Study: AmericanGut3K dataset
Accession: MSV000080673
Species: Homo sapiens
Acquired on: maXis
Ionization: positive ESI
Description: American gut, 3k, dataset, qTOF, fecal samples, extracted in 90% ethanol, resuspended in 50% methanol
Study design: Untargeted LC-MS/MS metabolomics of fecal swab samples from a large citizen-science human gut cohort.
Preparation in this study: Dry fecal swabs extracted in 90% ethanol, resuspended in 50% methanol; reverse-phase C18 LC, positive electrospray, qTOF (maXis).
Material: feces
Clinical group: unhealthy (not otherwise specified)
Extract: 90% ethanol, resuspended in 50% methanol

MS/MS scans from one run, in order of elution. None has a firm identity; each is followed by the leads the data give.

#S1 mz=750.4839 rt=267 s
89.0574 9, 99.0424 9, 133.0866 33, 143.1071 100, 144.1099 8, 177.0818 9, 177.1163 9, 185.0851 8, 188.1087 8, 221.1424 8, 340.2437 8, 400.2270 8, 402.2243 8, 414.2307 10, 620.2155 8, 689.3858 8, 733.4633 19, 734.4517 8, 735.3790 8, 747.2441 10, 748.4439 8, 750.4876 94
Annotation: Ion C34H72NO16+, likely [M+NH4]+ of C34H68O16; structure open. A better scan would help confirm this.
Structure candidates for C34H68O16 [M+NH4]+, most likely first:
CCCCCC(=O)OCCOCCOCCOCCOCCOCCOCCOCCOCCOCCOCCOCCOCCOCCO (in silico): 0.14
none of these: 0.86
Peaks:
143.1071 C8H15O2+
400.2270 C27H30NO2+
414.2307 C17H36NO10+
734.4517 C33H68NO16+ (CH4 lost)
750.4876 C34H72NO16+ (precursor)

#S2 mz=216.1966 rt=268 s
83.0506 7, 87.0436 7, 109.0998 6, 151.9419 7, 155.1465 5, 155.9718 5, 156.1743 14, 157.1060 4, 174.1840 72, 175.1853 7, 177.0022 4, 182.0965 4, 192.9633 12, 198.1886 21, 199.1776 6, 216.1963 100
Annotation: Ion C12H26NO2+, likely [M+H]+ of C12H25NO2; structure open. A better scan would help confirm this.
Structure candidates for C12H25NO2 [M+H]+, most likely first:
CC(=O)NCCCCCCCCCCO (in silico): 0.13
CCCCCCCCN(CCO)C(C)=O (in silico): 0.04
none of these: 0.83
Peaks:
87.0436 C4H7O2+ (C8H19N lost)
156.1743 C10H22N+ (C2H4O2 lost)
174.1840 C10H24NO+ (C2H2O lost)
216.1963 C12H26NO2+ (precursor)

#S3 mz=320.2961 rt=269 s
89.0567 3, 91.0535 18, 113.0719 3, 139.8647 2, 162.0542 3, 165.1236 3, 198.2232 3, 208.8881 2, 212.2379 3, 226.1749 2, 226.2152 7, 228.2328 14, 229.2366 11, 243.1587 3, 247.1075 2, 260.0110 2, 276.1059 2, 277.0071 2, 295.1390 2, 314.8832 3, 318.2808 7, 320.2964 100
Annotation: Best ion formula, uncertain: C21H38NO+. A better scan would help confirm this.
